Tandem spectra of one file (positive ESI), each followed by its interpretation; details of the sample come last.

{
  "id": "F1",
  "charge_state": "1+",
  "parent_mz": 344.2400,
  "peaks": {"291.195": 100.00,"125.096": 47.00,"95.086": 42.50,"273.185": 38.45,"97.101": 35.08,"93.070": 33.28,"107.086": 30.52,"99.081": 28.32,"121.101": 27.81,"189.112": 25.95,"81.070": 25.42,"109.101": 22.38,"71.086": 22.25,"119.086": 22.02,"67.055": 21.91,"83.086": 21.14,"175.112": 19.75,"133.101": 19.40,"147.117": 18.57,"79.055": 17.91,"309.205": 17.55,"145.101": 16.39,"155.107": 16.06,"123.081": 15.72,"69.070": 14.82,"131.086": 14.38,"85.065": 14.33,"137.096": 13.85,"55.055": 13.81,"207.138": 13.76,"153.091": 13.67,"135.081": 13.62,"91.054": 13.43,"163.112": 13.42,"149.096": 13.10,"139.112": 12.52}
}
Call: By mass alone: 97.101 C7H13+, 95.086 C7H11+, 93.070 C7H9+. tR 251 s.

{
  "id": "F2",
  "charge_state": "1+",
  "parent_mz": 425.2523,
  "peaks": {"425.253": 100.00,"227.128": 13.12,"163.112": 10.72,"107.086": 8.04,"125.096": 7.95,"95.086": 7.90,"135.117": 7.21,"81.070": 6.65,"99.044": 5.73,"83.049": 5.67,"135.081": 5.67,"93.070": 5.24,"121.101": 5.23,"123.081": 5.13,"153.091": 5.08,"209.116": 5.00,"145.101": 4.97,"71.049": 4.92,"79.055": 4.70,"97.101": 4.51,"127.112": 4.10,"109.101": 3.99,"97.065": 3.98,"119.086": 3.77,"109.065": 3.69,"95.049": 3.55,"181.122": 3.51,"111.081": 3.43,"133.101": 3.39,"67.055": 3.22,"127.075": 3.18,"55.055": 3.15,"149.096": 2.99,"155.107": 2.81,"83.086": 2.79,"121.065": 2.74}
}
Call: Best ion formula, uncertain: C21H38NaO7+. This scan alone may not settle the call. Estimated probability 0.73. tR 252 s.

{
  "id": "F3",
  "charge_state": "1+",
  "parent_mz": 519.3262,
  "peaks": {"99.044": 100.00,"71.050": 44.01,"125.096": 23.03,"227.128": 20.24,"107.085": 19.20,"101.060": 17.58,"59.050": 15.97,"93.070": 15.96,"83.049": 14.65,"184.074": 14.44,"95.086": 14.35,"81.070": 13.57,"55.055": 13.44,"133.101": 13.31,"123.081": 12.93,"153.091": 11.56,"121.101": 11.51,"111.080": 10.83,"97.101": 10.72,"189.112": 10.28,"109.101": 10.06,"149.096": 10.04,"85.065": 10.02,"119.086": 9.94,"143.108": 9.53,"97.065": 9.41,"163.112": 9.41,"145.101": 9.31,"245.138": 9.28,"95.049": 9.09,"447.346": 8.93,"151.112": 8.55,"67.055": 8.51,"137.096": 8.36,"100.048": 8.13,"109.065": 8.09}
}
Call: Ranked ion formulas (unconfirmed): C29H47N2O4S+, score 0.12. By mass alone: 107.085 C8H11+, 99.044 C5H7O2+, 71.050 C4H7O+. tR 252 s.

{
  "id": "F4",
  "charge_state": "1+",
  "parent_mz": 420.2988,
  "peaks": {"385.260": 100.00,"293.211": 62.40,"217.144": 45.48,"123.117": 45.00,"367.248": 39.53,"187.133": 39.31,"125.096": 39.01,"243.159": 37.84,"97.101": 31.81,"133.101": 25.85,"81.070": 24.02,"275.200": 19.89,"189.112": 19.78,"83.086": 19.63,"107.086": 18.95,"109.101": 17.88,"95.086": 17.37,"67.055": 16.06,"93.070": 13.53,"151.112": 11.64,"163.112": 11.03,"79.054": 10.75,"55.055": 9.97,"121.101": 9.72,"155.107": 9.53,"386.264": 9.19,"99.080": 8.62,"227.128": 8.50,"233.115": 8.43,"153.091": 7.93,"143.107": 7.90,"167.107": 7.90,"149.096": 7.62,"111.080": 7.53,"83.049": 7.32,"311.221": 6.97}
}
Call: By mass alone: 123.117 C9H15+, 97.101 C7H13+, 81.070 C6H9+. tR 253 s.

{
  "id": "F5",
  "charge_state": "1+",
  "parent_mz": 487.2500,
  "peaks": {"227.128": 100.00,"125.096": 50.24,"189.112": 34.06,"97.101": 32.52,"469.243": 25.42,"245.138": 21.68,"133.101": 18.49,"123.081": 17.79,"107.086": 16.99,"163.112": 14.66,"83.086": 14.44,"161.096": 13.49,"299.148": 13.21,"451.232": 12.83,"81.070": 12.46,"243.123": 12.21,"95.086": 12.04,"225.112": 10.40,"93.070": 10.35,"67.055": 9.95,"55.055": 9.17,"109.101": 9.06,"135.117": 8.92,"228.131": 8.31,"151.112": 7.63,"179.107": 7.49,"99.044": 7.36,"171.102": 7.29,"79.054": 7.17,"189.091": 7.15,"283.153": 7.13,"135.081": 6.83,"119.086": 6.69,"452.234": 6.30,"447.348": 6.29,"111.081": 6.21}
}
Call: Ranked ion formulas (unconfirmed): C28H39O5S+, score 0.55; C22H40NaO10+, score 0.30. Assuming C28H39O5S+: peaks explained: 227.128 C12H19O4+, 189.112 C9H17O4+. tR 254 s.

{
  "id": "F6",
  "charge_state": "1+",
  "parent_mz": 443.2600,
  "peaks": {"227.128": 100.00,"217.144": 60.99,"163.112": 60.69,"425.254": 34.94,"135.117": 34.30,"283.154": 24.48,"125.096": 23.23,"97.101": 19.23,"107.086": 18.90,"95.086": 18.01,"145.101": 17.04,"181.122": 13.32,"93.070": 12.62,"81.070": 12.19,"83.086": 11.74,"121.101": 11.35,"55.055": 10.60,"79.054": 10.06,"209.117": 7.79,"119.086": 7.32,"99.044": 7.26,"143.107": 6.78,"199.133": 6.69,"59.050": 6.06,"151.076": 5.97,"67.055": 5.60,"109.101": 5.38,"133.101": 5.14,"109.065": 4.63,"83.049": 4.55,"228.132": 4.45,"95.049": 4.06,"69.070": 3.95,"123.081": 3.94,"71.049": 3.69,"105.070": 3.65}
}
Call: Ranked ion formulas (unconfirmed): C18H39N2O10+, score 0.10. By mass alone: 163.112 C11H15O+, 135.117 C10H15+, 97.101 C7H13+. tR 254 s.

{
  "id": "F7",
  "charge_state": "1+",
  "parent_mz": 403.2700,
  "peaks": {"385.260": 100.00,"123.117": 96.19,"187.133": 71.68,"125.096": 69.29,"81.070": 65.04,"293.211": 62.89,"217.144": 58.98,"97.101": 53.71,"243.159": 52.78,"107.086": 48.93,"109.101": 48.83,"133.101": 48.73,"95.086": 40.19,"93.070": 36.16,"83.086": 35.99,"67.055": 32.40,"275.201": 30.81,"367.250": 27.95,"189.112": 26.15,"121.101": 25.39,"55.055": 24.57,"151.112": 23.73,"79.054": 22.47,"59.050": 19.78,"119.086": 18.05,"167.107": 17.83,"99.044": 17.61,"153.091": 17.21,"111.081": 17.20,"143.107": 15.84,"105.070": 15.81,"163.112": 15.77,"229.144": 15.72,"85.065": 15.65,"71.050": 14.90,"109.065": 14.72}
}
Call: Best ion formula, uncertain: C21H39O7+. This ion alone may not settle the call. Estimated probability 0.74. tR 254 s.

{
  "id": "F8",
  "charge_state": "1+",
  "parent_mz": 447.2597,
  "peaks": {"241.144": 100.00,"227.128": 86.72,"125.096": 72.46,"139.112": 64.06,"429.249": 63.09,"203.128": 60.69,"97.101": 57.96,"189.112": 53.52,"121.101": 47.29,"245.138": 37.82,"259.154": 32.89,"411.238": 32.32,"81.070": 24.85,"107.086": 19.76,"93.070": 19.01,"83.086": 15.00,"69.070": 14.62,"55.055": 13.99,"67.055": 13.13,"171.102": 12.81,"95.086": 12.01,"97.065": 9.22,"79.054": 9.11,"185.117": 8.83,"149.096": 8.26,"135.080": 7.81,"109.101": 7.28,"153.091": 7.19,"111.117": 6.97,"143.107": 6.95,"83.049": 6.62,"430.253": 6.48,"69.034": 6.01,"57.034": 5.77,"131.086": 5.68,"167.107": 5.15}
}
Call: Peaks explained: 429.249 C22H37O8+, 241.144 C13H21O4+, 227.128 C12H19O4+, 139.112 C9H15O+. Best ion formula, uncertain: C22H39O9+. tR 254 s.

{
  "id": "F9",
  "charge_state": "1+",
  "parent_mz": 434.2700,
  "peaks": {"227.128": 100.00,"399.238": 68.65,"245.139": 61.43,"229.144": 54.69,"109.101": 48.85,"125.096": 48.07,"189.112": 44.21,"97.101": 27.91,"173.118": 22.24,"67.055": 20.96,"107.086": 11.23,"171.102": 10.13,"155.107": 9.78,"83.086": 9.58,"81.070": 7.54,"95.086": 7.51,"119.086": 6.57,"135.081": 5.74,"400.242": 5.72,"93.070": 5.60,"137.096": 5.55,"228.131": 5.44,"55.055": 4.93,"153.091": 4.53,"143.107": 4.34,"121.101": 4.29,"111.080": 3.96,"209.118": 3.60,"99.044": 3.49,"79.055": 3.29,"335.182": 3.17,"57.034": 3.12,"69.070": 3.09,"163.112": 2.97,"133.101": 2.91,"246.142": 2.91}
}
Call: By mass alone: 173.118 C9H17O3+, 109.101 C8H13+, 97.101 C7H13+. tR 255 s.

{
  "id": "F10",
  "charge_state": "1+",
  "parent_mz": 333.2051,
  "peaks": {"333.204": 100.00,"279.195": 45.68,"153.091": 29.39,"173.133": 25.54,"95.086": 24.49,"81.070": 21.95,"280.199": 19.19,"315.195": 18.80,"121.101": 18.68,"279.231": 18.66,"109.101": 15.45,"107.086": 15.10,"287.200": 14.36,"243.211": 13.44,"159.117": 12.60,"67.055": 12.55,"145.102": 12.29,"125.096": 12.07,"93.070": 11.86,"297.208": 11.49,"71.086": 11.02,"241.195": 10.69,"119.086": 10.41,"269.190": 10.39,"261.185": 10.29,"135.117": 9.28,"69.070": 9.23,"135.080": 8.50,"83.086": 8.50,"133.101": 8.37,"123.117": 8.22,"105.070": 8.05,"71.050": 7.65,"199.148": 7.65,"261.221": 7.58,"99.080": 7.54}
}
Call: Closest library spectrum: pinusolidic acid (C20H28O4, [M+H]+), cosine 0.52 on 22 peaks; too weak to name it. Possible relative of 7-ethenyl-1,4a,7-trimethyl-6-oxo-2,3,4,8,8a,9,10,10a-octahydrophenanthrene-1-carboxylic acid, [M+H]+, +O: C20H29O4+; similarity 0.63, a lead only. Ranked ion formulas (unconfirmed): C20H29O4+, score 0.89. Assuming C20H29O4+: assigned ions: 315.195 C20H27O3+, 279.195 C17H27O3+, 173.133 C13H17+, 153.091 C9H13O2+, 95.086 C7H11+, 81.070 C6H9+. Mass differences fit H2O to 315.195, CH2O2 to 287.200, CH2O2 + H2O to 269.190. tR 256 s.

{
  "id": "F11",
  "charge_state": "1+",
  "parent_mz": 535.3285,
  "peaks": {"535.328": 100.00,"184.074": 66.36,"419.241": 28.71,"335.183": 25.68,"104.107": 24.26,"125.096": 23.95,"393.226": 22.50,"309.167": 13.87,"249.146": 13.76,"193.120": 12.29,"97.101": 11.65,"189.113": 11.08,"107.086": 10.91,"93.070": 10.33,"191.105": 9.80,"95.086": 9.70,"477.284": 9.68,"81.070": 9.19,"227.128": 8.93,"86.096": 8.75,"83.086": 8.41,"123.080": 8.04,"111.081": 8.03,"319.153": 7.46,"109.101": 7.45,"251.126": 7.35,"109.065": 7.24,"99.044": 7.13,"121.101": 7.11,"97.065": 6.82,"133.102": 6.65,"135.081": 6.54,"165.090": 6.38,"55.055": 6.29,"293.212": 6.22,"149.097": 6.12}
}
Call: By mass alone: 107.086 C8H11+, 104.107 C5H14NO+, 97.101 C7H13+. Often a marker: 104.107 (choline); isomers are possible. tR 256 s.

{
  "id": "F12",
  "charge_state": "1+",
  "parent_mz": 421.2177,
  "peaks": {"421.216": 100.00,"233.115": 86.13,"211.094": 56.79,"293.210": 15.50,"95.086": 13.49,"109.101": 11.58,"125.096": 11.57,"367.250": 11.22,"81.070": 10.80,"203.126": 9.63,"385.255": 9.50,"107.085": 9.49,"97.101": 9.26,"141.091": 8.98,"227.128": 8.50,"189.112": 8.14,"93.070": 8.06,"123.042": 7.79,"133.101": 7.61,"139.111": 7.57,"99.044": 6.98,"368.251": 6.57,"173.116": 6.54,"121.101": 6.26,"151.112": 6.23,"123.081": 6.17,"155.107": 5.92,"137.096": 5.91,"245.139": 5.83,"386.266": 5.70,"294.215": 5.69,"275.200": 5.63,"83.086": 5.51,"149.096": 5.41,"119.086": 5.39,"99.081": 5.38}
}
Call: By mass alone: 109.101 C8H13+, 95.086 C7H11+, 81.070 C6H9+. tR 256 s.

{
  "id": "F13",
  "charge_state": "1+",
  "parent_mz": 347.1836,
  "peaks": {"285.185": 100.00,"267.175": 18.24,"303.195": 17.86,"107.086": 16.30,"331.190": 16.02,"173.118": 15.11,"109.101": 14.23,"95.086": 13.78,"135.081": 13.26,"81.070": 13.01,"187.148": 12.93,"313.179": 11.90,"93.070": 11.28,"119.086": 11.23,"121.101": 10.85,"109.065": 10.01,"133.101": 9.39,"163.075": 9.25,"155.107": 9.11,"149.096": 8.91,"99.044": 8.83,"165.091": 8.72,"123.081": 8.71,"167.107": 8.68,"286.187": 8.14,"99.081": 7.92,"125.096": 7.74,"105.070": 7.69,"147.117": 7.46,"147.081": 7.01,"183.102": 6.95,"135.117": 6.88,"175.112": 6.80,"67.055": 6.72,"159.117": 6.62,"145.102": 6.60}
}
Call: Best ion formula, uncertain: C20H27O5+. This scan alone may not settle the call. Estimated probability 0.79. tR 256 s.
Candidates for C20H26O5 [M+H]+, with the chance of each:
- 17-hydroxyjolkinolide B, CC1(C)CCCC2(C)C1CCC13OC1C1=C(CO)C(=O)OC14OC4C23: 0.10
- CC1CC12C(=O)OC(=O)C1=C(C(=O)CC3C(C)(C)CCCC13C)C2O: 0.05
- something else: 0.85

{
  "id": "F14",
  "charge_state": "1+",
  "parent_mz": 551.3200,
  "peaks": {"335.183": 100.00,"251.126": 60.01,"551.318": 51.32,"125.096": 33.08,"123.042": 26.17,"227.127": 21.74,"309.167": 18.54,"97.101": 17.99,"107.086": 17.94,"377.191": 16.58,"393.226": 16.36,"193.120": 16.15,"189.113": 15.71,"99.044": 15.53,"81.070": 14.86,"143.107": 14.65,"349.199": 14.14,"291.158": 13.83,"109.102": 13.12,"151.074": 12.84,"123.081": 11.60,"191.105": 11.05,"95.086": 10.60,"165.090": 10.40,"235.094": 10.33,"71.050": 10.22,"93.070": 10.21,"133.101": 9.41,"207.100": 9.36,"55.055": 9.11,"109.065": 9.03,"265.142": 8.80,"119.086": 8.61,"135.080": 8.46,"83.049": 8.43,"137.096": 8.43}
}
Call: Ranked ion formulas (unconfirmed): C28H48NaO9+, score 0.12. By mass alone: 107.086 C8H11+, 99.044 C5H7O2+, 97.101 C7H13+. tR 257 s.

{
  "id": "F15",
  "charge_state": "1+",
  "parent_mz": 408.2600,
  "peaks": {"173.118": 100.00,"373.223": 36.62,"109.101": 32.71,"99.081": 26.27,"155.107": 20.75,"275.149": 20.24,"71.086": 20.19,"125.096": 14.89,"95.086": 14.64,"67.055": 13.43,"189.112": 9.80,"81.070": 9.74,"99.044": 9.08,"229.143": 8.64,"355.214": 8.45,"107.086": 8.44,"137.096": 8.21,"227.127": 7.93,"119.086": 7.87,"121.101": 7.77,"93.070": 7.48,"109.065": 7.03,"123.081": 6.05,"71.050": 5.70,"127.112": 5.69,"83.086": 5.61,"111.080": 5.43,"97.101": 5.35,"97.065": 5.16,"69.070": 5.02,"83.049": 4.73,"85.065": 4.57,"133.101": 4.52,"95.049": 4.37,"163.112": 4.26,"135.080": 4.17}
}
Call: Peaks explained: 373.223 C19H33O7+, 173.118 C9H17O3+, 109.101 C8H13+, 99.081 C6H11O+. Best ion formula, uncertain: C19H38NO8+. Estimated probability 0.56. tR 258 s.

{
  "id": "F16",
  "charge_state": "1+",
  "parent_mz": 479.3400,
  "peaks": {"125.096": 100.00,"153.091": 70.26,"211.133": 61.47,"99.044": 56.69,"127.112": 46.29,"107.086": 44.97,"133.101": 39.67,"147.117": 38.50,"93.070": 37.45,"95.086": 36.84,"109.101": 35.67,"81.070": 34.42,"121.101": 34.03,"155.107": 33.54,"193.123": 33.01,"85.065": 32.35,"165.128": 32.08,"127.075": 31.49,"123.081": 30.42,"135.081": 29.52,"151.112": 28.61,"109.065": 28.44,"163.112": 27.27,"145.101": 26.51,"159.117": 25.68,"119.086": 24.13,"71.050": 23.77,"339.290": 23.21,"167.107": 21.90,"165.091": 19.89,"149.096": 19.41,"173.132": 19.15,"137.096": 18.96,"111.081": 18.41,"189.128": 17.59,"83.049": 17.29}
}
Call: Ranked ion formulas (unconfirmed): C25H51O6S+, score 0.28. By mass alone: 127.112 C8H15O+, 107.086 C8H11+, 99.044 C5H7O2+. tR 258 s.

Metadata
Sample origin: Homo sapiens
Instrument: Q Exactive
Study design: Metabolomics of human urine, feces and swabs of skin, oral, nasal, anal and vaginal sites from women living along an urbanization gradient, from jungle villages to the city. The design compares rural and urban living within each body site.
Clinical group: healthy
Method: C18 positive ESI, Q Exactive
Material: vagina
Extract: ethanol-water (9:1)
Study: Amerindians UrbanizationGradient
